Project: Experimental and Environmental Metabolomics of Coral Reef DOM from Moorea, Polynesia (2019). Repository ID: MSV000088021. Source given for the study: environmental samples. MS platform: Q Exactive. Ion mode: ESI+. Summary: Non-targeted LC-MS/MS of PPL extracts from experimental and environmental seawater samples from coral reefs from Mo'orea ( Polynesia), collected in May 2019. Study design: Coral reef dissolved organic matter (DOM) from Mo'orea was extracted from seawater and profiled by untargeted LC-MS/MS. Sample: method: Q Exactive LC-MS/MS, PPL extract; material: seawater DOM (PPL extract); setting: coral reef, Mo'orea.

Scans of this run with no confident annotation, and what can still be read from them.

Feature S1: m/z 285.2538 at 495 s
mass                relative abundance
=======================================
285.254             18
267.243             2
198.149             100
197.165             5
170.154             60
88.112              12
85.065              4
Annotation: Tentatively N,N'-dipentylhexanediamide, CCCCCNC(=O)CCCCC(=O)NCCCCC (C16H32N2O2, [M+H]+). Class: Fatty Acyls. Estimated probability 0.59.
Candidates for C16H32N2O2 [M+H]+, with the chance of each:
- N,N'-dipentylhexanediamide, CCCCCNC(=O)CCCCC(=O)NCCCCC 0.59
- N,N'-bis(3-methylbutyl)hexanediamide, CC(C)CCNC(=O)CCCCC(=O)NCCC(C)C 0.06
- other 0.35
Peak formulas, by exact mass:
- m/z 285.254 C16H33N2O2+ (precursor)
- m/z 198.149 C11H20NO2+
- m/z 197.165 C11H21N2O+
- m/z 170.154 C10H20NO+
- m/z 88.112 C5H14N+

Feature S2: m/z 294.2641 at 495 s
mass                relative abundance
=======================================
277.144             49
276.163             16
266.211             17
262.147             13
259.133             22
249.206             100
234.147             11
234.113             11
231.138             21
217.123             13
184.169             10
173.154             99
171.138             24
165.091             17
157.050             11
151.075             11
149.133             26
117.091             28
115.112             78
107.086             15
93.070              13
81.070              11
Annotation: Ion C15H36NO4+, likely [M+NH4]+ of C15H32O4; structure open.

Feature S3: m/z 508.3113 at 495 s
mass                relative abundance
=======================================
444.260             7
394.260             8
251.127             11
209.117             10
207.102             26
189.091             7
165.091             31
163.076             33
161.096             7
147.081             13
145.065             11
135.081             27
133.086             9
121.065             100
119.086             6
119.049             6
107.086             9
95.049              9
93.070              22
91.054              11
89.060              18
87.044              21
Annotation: Ion C24H46NO10+, likely [M+NH4]+ of C24H42O10; structure open. Estimated probability 0.72.
Peak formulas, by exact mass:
- m/z 444.260 C22H38NO8+
- m/z 394.260 C22H36NO5+
- m/z 209.117 C12H17O3+
- m/z 207.102 C12H15O3+
- m/z 189.091 C12H13O2+
- m/z 165.091 C10H13O2+
- m/z 163.076 C10H11O2+
- m/z 161.096 C11H13O+
- m/z 147.081 C10H11O+
- m/z 145.065 C10H9O+
- m/z 135.081 C9H11O+
- m/z 133.086 C6H13O3+
- m/z 121.065 C8H9O+
- m/z 119.086 C9H11+
- m/z 119.049 C8H7O+
- m/z 107.086 C8H11+
- m/z 95.049 C6H7O+
- m/z 93.070 C7H9+
- m/z 91.054 C7H7+
- m/z 89.060 C4H9O2+
- m/z 87.044 C4H7O2+

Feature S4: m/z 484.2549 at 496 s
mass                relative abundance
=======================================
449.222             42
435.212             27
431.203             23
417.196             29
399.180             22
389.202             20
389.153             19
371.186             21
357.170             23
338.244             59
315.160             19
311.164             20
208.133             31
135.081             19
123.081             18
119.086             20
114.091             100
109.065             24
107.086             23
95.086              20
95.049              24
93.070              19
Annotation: The ion is C24H38NO9+. This scan alone may not settle the call. Estimated probability 0.97.
Peak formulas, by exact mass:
- m/z 399.180 C23H27O6+
- m/z 371.186 C22H27O5+
- m/z 357.170 C21H25O5+
- m/z 338.244 C20H34O4+•
- m/z 208.133 C12H18NO2+
- m/z 135.081 C9H11O+
- m/z 123.081 C8H11O+
- m/z 119.086 C9H11+
- m/z 109.065 C7H9O+
- m/z 107.086 C8H11+
- m/z 95.086 C7H11+
- m/z 95.049 C6H7O+
- m/z 93.070 C7H9+

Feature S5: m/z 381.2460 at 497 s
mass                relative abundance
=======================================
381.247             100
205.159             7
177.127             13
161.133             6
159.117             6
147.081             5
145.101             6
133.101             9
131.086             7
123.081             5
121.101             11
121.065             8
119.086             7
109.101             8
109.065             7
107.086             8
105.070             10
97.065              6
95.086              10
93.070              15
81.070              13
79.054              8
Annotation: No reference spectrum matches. Tentative formulas, best first: C22H37O3S+ (score 0.54, explains 100%). Assuming C22H37O3S+: fragment formulas: 205.159 C14H21O+, 177.127 C12H17O+, 161.133 C12H17+, 159.117 C12H15+, 147.081 C10H11O+, 145.101 C11H13+, 133.101 C10H13+, 131.086 C10H11+, 123.081 C8H11O+, 121.101 C9H13+, 121.065 C8H9O+, 119.086 C9H11+, 109.101 C8H13+, 109.065 C7H9O+, 107.086 C8H11+, 105.070 C8H9+, 97.065 C6H9O+, 95.086 C7H11+, 93.070 C7H9+, 81.070 C6H9+, 79.054 C6H7+.

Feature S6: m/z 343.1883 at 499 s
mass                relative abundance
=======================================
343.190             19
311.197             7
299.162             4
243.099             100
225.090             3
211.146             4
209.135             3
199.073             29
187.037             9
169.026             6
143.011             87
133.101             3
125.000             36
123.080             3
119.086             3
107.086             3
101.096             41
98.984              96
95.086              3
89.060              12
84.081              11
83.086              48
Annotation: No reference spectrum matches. No confident formula. Small ions: 101.096 C6H13O+, 89.060 C4H9O2+, 84.081 C5H10N+, 83.086 C6H11+.

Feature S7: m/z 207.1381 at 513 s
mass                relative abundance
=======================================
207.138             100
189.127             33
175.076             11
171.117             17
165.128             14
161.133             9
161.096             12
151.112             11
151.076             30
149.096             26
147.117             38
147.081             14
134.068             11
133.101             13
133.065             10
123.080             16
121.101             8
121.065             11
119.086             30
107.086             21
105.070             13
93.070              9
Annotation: Ion C13H19O2+, likely [M+H]+ of C13H18O2; structure open. Estimated probability 0.74.
Peak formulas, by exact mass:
- m/z 207.138 C13H19O2+ (precursor)
- m/z 189.127 C13H17O+
- m/z 171.117 C13H15+
- m/z 165.128 C11H17O+
- m/z 161.133 C12H17+
- m/z 161.096 C11H13O+
- m/z 151.112 C10H15O+
- m/z 151.076 C9H11O2+
- m/z 149.096 C10H13O+
- m/z 147.117 C11H15+
- m/z 147.081 C10H11O+
- m/z 133.101 C10H13+
- m/z 133.065 C9H9O+
- m/z 123.080 C8H11O+
- m/z 121.101 C9H13+
- m/z 121.065 C8H9O+
- m/z 119.086 C9H11+
- m/z 107.086 C8H11+
- m/z 105.070 C8H9+
- m/z 93.070 C7H9+

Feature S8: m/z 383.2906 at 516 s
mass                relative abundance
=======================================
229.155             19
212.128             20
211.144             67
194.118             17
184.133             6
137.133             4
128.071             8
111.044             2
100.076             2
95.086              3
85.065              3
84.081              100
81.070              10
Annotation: Best ion formula, uncertain: C21H39N2O4+. Estimated probability 0.55.
Peak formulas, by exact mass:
- m/z 229.155 C11H21N2O3+
- m/z 212.128 C11H18NO3+
- m/z 211.144 C11H19N2O2+
- m/z 194.118 C11H16NO2+
- m/z 184.133 C10H18NO2+
- m/z 137.133 C10H17+
- m/z 128.071 C6H10NO2+
- m/z 84.081 C5H10N+
- m/z 81.070 C6H9+

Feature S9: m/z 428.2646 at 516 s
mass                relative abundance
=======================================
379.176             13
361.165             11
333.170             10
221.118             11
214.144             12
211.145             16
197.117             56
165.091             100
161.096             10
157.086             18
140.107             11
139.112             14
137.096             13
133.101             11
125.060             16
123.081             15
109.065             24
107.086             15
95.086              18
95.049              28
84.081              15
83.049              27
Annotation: Ion C22H38NO7+, likely [M+H]+ of C22H37NO7; structure open. Estimated probability 0.87.
Peak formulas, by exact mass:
- m/z 333.170 C19H25O5+
- m/z 221.118 C13H17O3+
- m/z 214.144 C11H20NO3+
- m/z 197.117 C11H17O3+
- m/z 165.091 C10H13O2+
- m/z 161.096 C11H13O+
- m/z 157.086 C8H13O3+
- m/z 140.107 C8H14NO+
- m/z 139.112 C9H15O+
- m/z 137.096 C9H13O+
- m/z 133.101 C10H13+
- m/z 125.060 C7H9O2+
- m/z 123.081 C8H11O+
- m/z 109.065 C7H9O+
- m/z 107.086 C8H11+
- m/z 95.086 C7H11+
- m/z 95.049 C6H7O+
- m/z 84.081 C5H10N+
- m/z 83.049 C5H7O+

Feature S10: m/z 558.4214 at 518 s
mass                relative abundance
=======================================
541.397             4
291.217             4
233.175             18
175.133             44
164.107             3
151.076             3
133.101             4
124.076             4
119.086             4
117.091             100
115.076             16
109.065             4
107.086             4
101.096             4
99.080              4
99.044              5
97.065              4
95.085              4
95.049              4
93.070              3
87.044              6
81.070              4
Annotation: Tentatively PPG (9), CC(O)COC(C)COC(C)COC(C)COC(C)COC(C)COC(C)COC(C)COC(C)CO (C27H56O10, [M+NH4]+). Class: Organooxygen compounds. Estimated probability 0.64.
Candidates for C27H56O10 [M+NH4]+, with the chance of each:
- PPG (9), CC(O)COC(C)COC(C)COC(C)COC(C)COC(C)COC(C)COC(C)COC(C)CO 0.64
- other 0.36
Peak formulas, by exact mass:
- m/z 233.175 C12H25O4+
- m/z 175.133 C9H19O3+
- m/z 117.091 C6H13O2+
- m/z 115.076 C6H11O2+
- m/z 101.096 C6H13O+
- m/z 99.080 C6H11O+
- m/z 99.044 C5H7O2+
- m/z 87.044 C4H7O2+

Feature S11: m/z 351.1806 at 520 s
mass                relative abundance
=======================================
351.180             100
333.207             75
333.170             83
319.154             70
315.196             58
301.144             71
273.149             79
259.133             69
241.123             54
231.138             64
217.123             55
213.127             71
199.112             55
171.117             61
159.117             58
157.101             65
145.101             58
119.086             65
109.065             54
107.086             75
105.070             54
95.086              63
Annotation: Ion C19H27O6+, likely [M+H]+ of C19H26O6; structure open. Estimated probability 0.86.
Peak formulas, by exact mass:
- m/z 351.180 C19H27O6+ (precursor)
- m/z 333.170 C19H25O5+
- m/z 319.154 C18H23O5+
- m/z 301.144 C18H21O4+
- m/z 273.149 C17H21O3+
- m/z 259.133 C16H19O3+
- m/z 241.123 C16H17O2+
- m/z 231.138 C15H19O2+
- m/z 217.123 C14H17O2+
- m/z 213.127 C15H17O+
- m/z 199.112 C14H15O+
- m/z 171.117 C13H15+
- m/z 159.117 C12H15+
- m/z 157.101 C12H13+
- m/z 145.101 C11H13+
- m/z 119.086 C9H11+
- m/z 109.065 C7H9O+
- m/z 107.086 C8H11+
- m/z 105.070 C8H9+
- m/z 95.086 C7H11+

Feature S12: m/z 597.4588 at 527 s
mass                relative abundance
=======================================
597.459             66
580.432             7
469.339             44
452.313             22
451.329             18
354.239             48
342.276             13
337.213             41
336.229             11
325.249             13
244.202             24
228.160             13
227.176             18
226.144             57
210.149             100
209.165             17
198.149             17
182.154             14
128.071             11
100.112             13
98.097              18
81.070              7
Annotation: Ion C32H61N4O6+, likely [M+H]+ of C32H60N4O6; structure open. Estimated probability 0.72.
Peak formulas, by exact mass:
- m/z 597.459 C32H61N4O6+ (precursor)
- m/z 580.432 C32H58N3O6+
- m/z 469.339 C24H45N4O5+
- m/z 452.313 C24H42N3O5+
- m/z 451.329 C24H43N4O4+
- m/z 354.239 C18H32N3O4+
- m/z 342.276 C18H36N3O3+
- m/z 337.213 C18H29N2O4+
- m/z 336.229 C18H30N3O3+
- m/z 325.249 C18H33N2O3+
- m/z 244.202 C12H26N3O2+
- m/z 228.160 C12H22NO3+
- m/z 227.176 C12H23N2O2+
- m/z 226.144 C12H20NO3+
- m/z 210.149 C12H20NO2+
- m/z 209.165 C12H21N2O+
- m/z 198.149 C11H20NO2+
- m/z 182.154 C11H20NO+
- m/z 128.071 C6H10NO2+
- m/z 100.112 C6H14N+
- m/z 98.097 C6H12N+
- m/z 81.070 C6H9+

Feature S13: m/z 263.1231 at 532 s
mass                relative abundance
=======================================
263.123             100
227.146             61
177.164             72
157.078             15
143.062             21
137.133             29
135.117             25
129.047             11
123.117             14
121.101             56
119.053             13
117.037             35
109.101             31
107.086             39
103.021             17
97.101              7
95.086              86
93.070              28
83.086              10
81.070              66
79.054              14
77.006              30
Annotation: Best ion formula, uncertain: C13H24ClOS+. Estimated probability 0.53.
Peak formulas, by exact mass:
- m/z 263.123 C13H24ClOS+ (precursor)
- m/z 227.146 C13H23OS+
- m/z 177.164 C13H21+
- m/z 157.078 C9H14Cl+
- m/z 143.062 C8H12Cl+
- m/z 137.133 C10H17+
- m/z 135.117 C10H15+
- m/z 129.047 C7H10Cl+
- m/z 123.117 C9H15+
- m/z 121.101 C9H13+
- m/z 119.053 C5H11OS+
- m/z 117.037 C5H9OS+
- m/z 109.101 C8H13+
- m/z 107.086 C8H11+
- m/z 103.021 C4H7OS+
- m/z 97.101 C7H13+
- m/z 95.086 C7H11+
- m/z 93.070 C7H9+
- m/z 83.086 C6H11+
- m/z 81.070 C6H9+
- m/z 79.054 C6H7+
- m/z 77.006 C2H5OS+

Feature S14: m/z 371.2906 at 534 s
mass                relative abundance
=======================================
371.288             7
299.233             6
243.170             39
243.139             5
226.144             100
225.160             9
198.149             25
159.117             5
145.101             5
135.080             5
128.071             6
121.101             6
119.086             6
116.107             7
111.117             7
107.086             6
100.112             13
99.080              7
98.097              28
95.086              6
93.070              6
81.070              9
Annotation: Best ion formula, uncertain: C20H39N2O4+. Estimated probability 0.82.
Peak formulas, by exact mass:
- m/z 371.288 C20H39N2O4+ (precursor)
- m/z 299.233 C16H31N2O3+
- m/z 243.170 C12H23N2O3+
- m/z 226.144 C12H20NO3+
- m/z 225.160 C12H21N2O2+
- m/z 198.149 C11H20NO2+
- m/z 159.117 C12H15+
- m/z 145.101 C11H13+
- m/z 135.080 C9H11O+
- m/z 128.071 C6H10NO2+
- m/z 121.101 C9H13+
- m/z 119.086 C9H11+
- m/z 116.107 C6H14NO+
- m/z 111.117 C8H15+
- m/z 107.086 C8H11+
- m/z 100.112 C6H14N+
- m/z 99.080 C6H11O+
- m/z 98.097 C6H12N+
- m/z 95.086 C7H11+
- m/z 93.070 C7H9+
- m/z 81.070 C6H9+

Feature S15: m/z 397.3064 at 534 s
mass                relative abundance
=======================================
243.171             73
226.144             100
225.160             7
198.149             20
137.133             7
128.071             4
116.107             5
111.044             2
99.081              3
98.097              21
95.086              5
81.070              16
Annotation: Ion C22H41N2O4+, likely [M+H]+ of C22H40N2O4; structure open. Estimated probability 0.87.
Peak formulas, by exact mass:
- m/z 243.171 C12H23N2O3+
- m/z 226.144 C12H20NO3+
- m/z 225.160 C12H21N2O2+
- m/z 198.149 C11H20NO2+
- m/z 137.133 C10H17+
- m/z 128.071 C6H10NO2+
- m/z 116.107 C6H14NO+
- m/z 98.097 C6H12N+
- m/z 95.086 C7H11+
- m/z 81.070 C6H9+
